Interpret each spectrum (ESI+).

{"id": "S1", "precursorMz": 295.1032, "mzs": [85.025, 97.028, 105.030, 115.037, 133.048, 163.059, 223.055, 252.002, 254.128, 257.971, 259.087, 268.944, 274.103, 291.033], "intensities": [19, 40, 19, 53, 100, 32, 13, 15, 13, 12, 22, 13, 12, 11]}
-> The ion is C11H19O9+. Much of the strong signal is not assigned to this ion. RT 2.8 min.

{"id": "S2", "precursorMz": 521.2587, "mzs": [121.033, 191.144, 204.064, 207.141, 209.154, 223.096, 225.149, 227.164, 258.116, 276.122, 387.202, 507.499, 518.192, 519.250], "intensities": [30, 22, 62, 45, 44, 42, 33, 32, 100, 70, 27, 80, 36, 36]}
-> Tentative composition C24H41O12+. This scan alone may not settle the call. Much of the strong signal is not assigned to this ion. RT 2.3 min.

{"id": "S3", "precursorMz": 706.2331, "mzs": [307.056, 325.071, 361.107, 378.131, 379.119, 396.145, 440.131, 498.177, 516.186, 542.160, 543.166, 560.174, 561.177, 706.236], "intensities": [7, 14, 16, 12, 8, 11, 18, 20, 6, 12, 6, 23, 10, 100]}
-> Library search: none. Formula candidates: C33H40NO16+ 0.30. Precursor loses C6H10O4 to 560.174. RT 2.6 min.

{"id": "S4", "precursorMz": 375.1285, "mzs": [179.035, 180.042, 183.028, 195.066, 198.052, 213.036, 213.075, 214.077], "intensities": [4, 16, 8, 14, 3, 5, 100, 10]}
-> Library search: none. No confident formula. Precursor loses C6H10O5 to 213.075, C6H12O6 to 195.066. RT 2.6 min.

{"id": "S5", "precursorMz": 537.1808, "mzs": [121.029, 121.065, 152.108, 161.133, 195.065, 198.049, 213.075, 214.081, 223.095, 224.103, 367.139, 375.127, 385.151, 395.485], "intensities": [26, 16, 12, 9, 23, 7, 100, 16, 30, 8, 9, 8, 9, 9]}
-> Tentative composition C22H33O15+. RT 2.4 min.
Fragment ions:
- 121.029 = C7H5O2+
- 121.065 = C8H9O+
- 161.133 = C12H17+
- 195.065 = C10H11O4+
- 213.075 = C10H13O5+
- 223.095 = C12H15O4+
- 367.139 = C18H23O8+
- 375.127 = C16H23O10+
- 385.151 = C18H25O9+

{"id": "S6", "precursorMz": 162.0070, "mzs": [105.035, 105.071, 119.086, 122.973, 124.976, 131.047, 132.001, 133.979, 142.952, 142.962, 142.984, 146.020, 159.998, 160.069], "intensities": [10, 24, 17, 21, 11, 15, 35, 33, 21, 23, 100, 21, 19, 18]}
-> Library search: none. No confident formula. RT 2.3 min.

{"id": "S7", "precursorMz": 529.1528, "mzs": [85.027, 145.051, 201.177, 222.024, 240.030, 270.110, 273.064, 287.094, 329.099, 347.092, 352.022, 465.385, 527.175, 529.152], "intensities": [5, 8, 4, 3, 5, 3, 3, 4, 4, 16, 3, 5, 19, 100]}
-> Tentative composition C21H30NaO14+. RT 2.3 min.

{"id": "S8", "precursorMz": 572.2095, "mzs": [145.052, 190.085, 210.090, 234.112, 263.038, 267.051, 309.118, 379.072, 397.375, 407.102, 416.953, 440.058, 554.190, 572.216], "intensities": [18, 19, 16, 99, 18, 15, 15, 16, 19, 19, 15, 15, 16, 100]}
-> Tentative composition C29H34NO11+. This scan alone may not settle the call. RT 2.7 min.
Fragment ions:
- 190.085 = C11H12NO2+
- 210.090 = C14H12NO+
- 234.112 = C13H16NO3+
- 263.038 = C9H11O9+
- 267.051 = C12H11O7+
- 309.118 = C12H21O9+
- 572.216 = C29H34NO11+ precursor

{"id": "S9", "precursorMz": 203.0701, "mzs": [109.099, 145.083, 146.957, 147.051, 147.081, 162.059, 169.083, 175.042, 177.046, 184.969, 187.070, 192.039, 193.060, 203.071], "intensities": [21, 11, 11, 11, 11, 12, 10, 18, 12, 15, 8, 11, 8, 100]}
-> The ion is C12H11O3+. This scan alone may not settle the call. RT 2.4 min.

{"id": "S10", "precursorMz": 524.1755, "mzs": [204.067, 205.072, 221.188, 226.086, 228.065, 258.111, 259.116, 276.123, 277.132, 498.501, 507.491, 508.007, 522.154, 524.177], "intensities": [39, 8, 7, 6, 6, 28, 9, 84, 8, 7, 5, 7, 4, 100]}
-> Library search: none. Formula candidates: C24H30NO12+ 0.47. RT 2.6 min.

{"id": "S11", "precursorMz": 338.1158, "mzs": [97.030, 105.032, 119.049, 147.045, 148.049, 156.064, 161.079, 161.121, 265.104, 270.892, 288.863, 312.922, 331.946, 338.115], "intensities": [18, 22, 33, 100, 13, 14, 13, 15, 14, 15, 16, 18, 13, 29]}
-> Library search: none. Formula candidates: C15H20N3O4S+ 0.09. Fragments with one fitting formula: 97.030 C5H5O2+. RT 1.6 min.

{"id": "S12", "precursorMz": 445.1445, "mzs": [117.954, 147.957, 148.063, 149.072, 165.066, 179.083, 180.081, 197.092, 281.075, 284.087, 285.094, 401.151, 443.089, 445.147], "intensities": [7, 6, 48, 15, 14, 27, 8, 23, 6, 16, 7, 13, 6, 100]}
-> Tentative composition C18H25N2O11+. Another ion of the same compound would help confirm this. RT 1.8 min.
Fragment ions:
- 149.072 = C8H9N2O+
- 165.066 = C8H9N2O2+
- 179.083 = C9H11N2O2+
- 180.081 = C13H10N+
- 197.092 = C9H13N2O3+
- 281.075 = C12H13N2O6+
- 285.094 = C8H17N2O9+
- 445.147 = C18H25N2O11+ precursor

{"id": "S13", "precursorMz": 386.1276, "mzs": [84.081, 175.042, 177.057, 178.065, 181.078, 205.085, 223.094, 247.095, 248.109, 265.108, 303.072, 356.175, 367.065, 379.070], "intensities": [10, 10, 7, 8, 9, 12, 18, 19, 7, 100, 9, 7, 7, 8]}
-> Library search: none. No confident formula. Fragments with one fitting formula: 84.081 C5H10N+. RT 3.4 min.

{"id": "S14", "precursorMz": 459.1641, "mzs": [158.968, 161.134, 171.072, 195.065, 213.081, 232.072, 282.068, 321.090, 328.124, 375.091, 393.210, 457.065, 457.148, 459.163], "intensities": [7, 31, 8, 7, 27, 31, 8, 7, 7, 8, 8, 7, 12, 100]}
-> Tentative composition C22H28NaO9+. This scan alone may not settle the call. RT 3.1 min.

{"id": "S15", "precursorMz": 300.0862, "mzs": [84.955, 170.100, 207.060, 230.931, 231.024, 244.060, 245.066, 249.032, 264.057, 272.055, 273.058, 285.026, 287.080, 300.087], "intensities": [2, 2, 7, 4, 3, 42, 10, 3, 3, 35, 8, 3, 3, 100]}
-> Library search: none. Formula candidates: C16H14NO5+ 0.73. Top candidate: [M+H]+ of C16H13NO5. Assuming C16H14NO5+: peaks explained: 272.055 C14H10NO5+, 244.060 C13H10NO4+. Precursor loses C2H4 to 272.055. RT 2.9 min.

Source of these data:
Source: Citrus sinensis
Mass spectrometer: maXis 4G
Preparation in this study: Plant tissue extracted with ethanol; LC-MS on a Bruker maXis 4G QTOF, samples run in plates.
Genotype: rootstock: Sour Orange
Health: Survivor
Material: Roots
Hlb disease rating: 1
Strain: Parson Brown
Study: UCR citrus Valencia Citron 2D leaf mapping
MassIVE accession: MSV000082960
